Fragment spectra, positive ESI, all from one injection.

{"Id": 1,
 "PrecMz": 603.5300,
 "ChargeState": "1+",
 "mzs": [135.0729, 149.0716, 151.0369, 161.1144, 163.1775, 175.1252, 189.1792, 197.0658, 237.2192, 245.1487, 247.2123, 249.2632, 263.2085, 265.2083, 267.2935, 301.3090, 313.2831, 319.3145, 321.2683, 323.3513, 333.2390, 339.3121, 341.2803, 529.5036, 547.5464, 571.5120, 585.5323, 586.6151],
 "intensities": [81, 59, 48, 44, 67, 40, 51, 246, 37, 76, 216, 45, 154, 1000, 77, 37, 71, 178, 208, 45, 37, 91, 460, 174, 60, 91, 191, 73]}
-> Tentative composition C39H71O4+. A better scan would help confirm this. Much of the strong signal is not assigned to this ion. Elutes at 64.8 min.

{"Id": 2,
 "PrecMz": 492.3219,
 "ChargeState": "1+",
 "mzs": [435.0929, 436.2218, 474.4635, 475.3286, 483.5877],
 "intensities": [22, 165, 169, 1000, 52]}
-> Tentative composition C28H47NO4P+. This ion alone may not settle the call. Much of the strong signal is not assigned to this ion. Elutes at 64.9 min.

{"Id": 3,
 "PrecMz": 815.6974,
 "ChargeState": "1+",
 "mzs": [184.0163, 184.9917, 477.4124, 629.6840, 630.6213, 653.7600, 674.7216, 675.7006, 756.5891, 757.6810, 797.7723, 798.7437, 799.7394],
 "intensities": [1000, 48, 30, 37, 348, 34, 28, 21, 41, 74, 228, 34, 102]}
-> Likely the lipid SM 42:1;O2 (C47H95N2O6P, [M+H]+). Elutes at 64.9 min.
Peak formulas, by exact mass: 757.6810: C46H94O5P+; 184.0163: C7H7NO3P+

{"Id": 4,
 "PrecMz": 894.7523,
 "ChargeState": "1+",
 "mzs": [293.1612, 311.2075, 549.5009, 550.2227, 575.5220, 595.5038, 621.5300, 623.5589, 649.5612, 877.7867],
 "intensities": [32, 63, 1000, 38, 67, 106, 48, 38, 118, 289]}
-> Tentative composition C57H100NO6+. Elutes at 65.1 min.
Peak formulas, by exact mass: 649.5612: C40H75NO5+•; 575.5220: C34H71O6+; 549.5009: C39H65O+

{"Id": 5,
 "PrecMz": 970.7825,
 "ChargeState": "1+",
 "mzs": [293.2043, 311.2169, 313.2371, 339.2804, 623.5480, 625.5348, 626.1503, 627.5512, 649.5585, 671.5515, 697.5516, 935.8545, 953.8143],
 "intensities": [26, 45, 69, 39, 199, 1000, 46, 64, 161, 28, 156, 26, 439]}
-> Tentative composition C63H104NO6+. Elutes at 65.1 min.
Peak formulas, by exact mass: 697.5516: C48H73O3+; 649.5585: C47H71N+•; 627.5512: C45H71O+; 625.5348: C45H69O+; 313.2371: C18H33O4+

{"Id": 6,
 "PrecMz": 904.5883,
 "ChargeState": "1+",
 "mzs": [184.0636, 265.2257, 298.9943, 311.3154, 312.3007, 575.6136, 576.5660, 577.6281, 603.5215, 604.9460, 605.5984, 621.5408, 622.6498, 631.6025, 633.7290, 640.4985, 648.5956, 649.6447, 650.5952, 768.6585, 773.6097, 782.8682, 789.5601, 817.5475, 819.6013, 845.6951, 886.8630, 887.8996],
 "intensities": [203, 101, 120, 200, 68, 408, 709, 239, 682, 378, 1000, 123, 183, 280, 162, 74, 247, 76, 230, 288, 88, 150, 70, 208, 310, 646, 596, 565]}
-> Tentative composition C47H87NO13P+. Elutes at 65.3 min.

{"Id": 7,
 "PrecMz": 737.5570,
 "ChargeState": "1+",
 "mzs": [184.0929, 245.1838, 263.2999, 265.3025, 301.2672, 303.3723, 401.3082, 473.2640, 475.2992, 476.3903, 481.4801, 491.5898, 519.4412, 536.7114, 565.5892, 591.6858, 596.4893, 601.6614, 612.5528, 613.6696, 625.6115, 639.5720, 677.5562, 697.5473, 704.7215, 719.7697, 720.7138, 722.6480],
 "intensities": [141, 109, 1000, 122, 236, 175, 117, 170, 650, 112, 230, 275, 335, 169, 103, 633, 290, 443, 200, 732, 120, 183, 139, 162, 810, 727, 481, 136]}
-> Tentative composition C42H78N2O6P+. A better scan would help confirm this. Much of the strong signal is not assigned to this ion. Elutes at 65.4 min.

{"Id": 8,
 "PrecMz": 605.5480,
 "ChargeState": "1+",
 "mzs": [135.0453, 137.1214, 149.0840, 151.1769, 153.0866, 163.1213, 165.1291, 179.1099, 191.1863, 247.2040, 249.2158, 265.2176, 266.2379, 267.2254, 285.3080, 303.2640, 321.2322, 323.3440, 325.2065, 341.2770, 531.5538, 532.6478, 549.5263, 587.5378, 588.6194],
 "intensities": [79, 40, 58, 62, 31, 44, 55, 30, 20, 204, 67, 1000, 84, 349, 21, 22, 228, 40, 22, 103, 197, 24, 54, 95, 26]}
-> Tentative composition C39H73O4+. Elutes at 65.6 min.

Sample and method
Source: Homo sapiens
Acquired on: LTQ Orbitrap Velos
Study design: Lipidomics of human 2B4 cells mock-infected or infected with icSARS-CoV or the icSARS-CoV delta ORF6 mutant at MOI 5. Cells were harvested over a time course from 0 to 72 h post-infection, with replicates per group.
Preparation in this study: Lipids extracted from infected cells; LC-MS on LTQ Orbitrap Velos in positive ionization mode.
Dose: MOI 5
Time: 48 h post-infection
Treatment: icSARS-CoV infection
Method: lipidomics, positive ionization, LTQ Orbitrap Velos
Strain: 2B4
Material: cells
Study: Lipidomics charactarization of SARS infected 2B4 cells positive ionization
Tags: proteomics
Repository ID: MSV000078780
